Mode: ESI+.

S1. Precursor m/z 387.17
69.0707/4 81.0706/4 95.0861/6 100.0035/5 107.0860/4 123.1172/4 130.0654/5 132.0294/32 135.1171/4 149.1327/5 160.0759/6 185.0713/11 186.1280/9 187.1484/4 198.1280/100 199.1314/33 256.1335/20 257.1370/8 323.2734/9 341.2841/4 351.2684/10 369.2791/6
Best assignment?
Low-mass fragments fit 100.0035 C3H2NO3+, 95.0861 C7H11+. Formula: undetermined. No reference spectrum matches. tR 41.7 min.

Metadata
Organism or sample type: Aspergillus terreus
Instrument: Q Exactive
Study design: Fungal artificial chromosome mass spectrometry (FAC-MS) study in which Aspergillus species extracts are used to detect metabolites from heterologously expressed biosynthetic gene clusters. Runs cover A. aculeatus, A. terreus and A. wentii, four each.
Data set: FAC-MS A terreus
